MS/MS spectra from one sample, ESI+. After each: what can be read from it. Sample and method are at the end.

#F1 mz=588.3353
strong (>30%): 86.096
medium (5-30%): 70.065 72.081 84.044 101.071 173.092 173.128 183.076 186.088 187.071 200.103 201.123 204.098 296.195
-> Tentative composition C25H46N7O9+. Eluted at 87 s.
Peak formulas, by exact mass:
  70.065 C4H8N+
  72.081 C4H10N+
  84.044 C4H6NO+
  86.096 C5H12N+
  101.071 C4H9N2O+
  173.092 C7H13N2O3+
  173.128 C8H17N2O2+
  183.076 C8H11N2O3+
  186.088 C7H12N3O3+
  187.071 C7H11N2O4+
  200.103 C8H14N3O3+
  201.123 C9H17N2O3+
  204.098 C7H14N3O4+

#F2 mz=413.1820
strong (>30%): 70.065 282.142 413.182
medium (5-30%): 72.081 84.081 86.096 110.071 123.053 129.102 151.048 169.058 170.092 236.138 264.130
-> [M+Na]+ of C16H30N4O5S; a weak lead is Gln-Leu-Met, CSCCC(NC(=O)C(CC(C)C)NC(=O)C(N)CCC(N)=O)C(=O)O or something close to it. Likely class: Polypeptides. This ion alone may not settle the call. Eluted at 88 s.
Peak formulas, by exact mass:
  70.065 C4H8N+
  72.081 C4H10N+
  84.081 C5H10N+
  86.096 C5H12N+
  110.071 C5H8N3+
  123.053 C4H8N2NaO+
  151.048 C5H8N2NaO2+
  169.058 C5H10N2NaO3+
  170.092 C7H12N3O2+
  236.138 C10H19N3NaO2+
  264.130 C14H20N2OS+•
  282.142 C11H21N3NaO4+
  413.182 C16H30N4NaO5S+ (precursor)

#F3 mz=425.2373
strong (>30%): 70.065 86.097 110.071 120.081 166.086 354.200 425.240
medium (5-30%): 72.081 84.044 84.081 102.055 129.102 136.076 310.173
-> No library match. Formula: undetermined. Low-mass fragments fit 136.076 C8H10NO+, 120.081 C8H10N+, 110.071 C5H8N3+, 102.055 C4H8NO2+, 86.097 C5H12N+, 84.081 C5H10N+, 84.044 C4H6NO+, 72.081 C4H10N+, 70.065 C4H8N+. Eluted at 88 s.

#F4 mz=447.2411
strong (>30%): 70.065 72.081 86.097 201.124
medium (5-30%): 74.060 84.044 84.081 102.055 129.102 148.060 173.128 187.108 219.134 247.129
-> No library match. Formula: undetermined. Low-mass fragments fit 173.128 C8H17N2O2+, 102.055 C4H8NO2+, 86.097 C5H12N+, 84.081 C5H10N+, 84.044 C4H6NO+, 74.060 C3H8NO+, 72.081 C4H10N+, 70.065 C4H8N+. Eluted at 89 s.

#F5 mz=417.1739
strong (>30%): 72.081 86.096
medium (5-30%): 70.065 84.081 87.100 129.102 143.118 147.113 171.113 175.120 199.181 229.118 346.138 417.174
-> Likely formula C18H26N4O6 ([M+Na]+, ion C18H26N4NaO6+). Likely class: Polypeptides. Eluted at 91 s.
Peak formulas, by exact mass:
  70.065 C4H8N+
  72.081 C4H10N+
  84.081 C5H10N+
  86.096 C5H12N+
  143.118 C7H15N2O+
  147.113 C6H15N2O2+
  171.113 C8H15N2O2+
  199.181 C11H23N2O+
  229.118 C10H17N2O4+
  346.138 C15H21N3NaO5+ (C3H5NO lost)
  417.174 C18H26N4NaO6+ (precursor)

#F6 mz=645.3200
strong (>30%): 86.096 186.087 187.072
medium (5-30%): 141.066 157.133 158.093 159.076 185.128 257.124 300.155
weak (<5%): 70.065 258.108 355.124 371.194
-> Tentative composition C26H45N8O11+. Eluted at 91 s.
Peak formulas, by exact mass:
  70.065 C4H8N+
  86.096 C5H12N+
  141.066 C6H9N2O2+
  157.133 C8H17N2O+
  158.093 C6H12N3O2+
  159.076 C6H11N2O3+
  185.128 C9H17N2O2+
  186.087 C7H12N3O3+
  187.072 C7H11N2O4+
  258.108 C10H16N3O5+
  300.155 C13H22N3O5+

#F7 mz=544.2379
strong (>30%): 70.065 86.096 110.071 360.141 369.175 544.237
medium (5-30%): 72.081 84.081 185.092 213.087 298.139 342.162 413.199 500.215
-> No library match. Formula: undetermined. Low-mass fragments fit 110.071 C5H8N3+, 86.096 C5H12N+, 84.081 C5H10N+, 72.081 C4H10N+, 70.065 C4H8N+. Eluted at 91 s.

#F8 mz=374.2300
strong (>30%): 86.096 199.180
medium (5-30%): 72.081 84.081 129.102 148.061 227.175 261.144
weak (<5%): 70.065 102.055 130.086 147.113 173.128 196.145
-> [M+H]+ of C17H31N3O6; a weak lead is Ile-Ile-Glu, CCC(C)C(N)C(=O)NC(C(=O)NC(CCC(=O)O)C(=O)O)C(C)CC or something close to it. Eluted at 91 s.
Candidates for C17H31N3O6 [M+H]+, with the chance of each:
  Ile-Ile-Glu, CCC(C)C(N)C(=O)NC(C(=O)NC(CCC(=O)O)C(=O)O)C(C)CC (0.16)
  Leu-Leu-Glu, CC(C)CC(N)C(=O)NC(CC(C)C)C(=O)NC(CCC(=O)O)C(=O)O (0.10)
  Ile-Leu-Glu, CCC(C)C(N)C(=O)NC(CC(C)C)C(=O)NC(CCC(=O)O)C(=O)O (0.07)
  Leu-Ile-Glu, CCC(C)C(NC(=O)C(N)CC(C)C)C(=O)NC(CCC(=O)O)C(=O)O (0.05)
  something else (0.62)
Peak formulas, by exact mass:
  70.065 C4H8N+
  72.081 C4H10N+
  84.081 C5H10N+
  86.096 C5H12N+
  147.113 C6H15N2O2+
  148.061 C5H10NO4+
  196.145 C10H18N3O+
  199.180 C11H23N2O+
  227.175 C12H23N2O2+
  261.144 C11H21N2O5+

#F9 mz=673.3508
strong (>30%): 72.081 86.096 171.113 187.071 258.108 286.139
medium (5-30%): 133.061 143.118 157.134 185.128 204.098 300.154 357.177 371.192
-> Tentative composition C28H49N8O11+. This ion alone may not settle the call. Eluted at 93 s.
Peak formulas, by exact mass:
  72.081 C4H10N+
  86.096 C5H12N+
  133.061 C4H9N2O3+
  143.118 C7H15N2O+
  157.134 C8H17N2O+
  171.113 C8H15N2O2+
  185.128 C9H17N2O2+
  187.071 C7H11N2O4+
  258.108 C10H16N3O5+
  286.139 C12H20N3O5+
  300.154 C13H22N3O5+

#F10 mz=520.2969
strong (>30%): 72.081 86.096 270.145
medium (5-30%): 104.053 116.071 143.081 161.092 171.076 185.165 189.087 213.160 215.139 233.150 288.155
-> [M+H]+ of C22H41N5O9; a weak lead is Seryl-Threonyl-Valyl-Leucyl-Threonine, CC(C)CC(NC(=O)C(NC(=O)C(NC(=O)C(N)CO)C(C)O)C(C)C)C(=O)NC(C(=O)O)C(C)O or something close to it. Likely class: Carboxylic acids and derivatives. Eluted at 93 s.
Candidates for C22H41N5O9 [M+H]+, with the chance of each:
  Seryl-Threonyl-Valyl-Leucyl-Threonine, CC(C)CC(NC(=O)C(NC(=O)C(NC(=O)C(N)CO)C(C)O)C(C)C)C(=O)NC(C(=O)O)C(C)O (0.52)
  something else (0.48)
Peak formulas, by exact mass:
  72.081 C4H10N+
  86.096 C5H12N+
  116.071 C5H10NO2+
  143.081 C6H11N2O2+
  161.092 C6H13N2O3+
  171.076 C7H11N2O3+
  185.165 C10H21N2O+
  189.087 C7H13N2O4+
  213.160 C11H21N2O2+
  215.139 C10H19N2O3+
  233.150 C10H21N2O4+
  270.145 C12H20N3O4+
  288.155 C12H22N3O5+

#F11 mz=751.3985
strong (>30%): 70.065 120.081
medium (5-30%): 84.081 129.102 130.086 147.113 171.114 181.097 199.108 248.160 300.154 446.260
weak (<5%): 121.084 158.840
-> Tentative composition C34H55N8O11+. Eluted at 94 s.
Peak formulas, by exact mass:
  70.065 C4H8N+
  84.081 C5H10N+
  120.081 C8H10N+
  130.086 C6H12NO2+
  147.113 C6H15N2O2+
  171.114 C8H15N2O2+
  181.097 C9H13N2O2+
  199.108 C9H15N2O3+
  248.160 C10H22N3O4+

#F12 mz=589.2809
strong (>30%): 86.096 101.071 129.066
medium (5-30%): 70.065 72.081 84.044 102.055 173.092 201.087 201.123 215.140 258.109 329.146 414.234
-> Likely formula C24H40N6O11 ([M+H]+, ion C24H41N6O11+). Eluted at 94 s.
Peak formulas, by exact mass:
  70.065 C4H8N+
  72.081 C4H10N+
  84.044 C4H6NO+
  86.096 C5H12N+
  101.071 C4H9N2O+
  102.055 C4H8NO2+
  129.066 C5H9N2O2+
  173.092 C7H13N2O3+
  201.087 C8H13N2O4+
  201.123 C9H17N2O3+
  215.140 C10H19N2O3+
  258.109 C10H16N3O5+
  329.146 C13H21N4O6+

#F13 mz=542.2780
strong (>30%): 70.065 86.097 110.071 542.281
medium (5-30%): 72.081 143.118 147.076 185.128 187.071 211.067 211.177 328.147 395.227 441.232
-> Likely formula C22H41N5O9 ([M+Na]+, ion C22H41N5NaO9+). Likely class: Carboxylic acids and derivatives. This ion alone may not settle the call. Eluted at 95 s.
Peak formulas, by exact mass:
  70.065 C4H8N+
  72.081 C4H10N+
  86.097 C5H12N+
  110.071 C5H8N3+
  143.118 C7H15N2O+
  147.076 C5H11N2O3+
  185.128 C9H17N2O2+
  187.071 C7H11N2O4+
  211.067 C4H11N4O6+
  211.177 C10H24N2NaO+
  441.232 C18H34N4NaO7+
  542.281 C22H41N5NaO9+ (precursor)

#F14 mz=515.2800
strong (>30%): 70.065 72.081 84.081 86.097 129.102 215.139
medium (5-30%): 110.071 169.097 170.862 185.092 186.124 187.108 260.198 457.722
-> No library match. Formula: undetermined. Low-mass fragments fit 110.071 C5H8N3+, 86.097 C5H12N+, 84.081 C5H10N+, 72.081 C4H10N+, 70.065 C4H8N+. Eluted at 95 s.

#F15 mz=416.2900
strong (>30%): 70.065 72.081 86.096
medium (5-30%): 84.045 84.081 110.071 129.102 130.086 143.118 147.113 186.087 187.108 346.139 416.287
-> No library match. Candidate ion formulas, none certain: C24H38N3O3+ (93% of fragment height). The first would be C24H37N3O3 as [M+H]+. Assuming C24H38N3O3+: main product ions: 187.108 C8H15N2O3+, 186.087 C7H12N3O3+, 147.113 C6H15N2O2+, 143.118 C7H15N2O+, 130.086 C6H12NO2+, 110.071 C5H8N3+, 86.096 C5H12N+, 84.081 C5H10N+, 84.045 C4H6NO+, 72.081 C4H10N+, 70.065 C4H8N+. Eluted at 96 s.

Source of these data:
Organism: Mus musculus
MS platform: Q Exactive
Method: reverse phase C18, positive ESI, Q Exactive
Extract: methanol-water (1:1)
Material: ileum
Study: ABX 3D Mouse Plates 1-16
Tags: 3DMouse
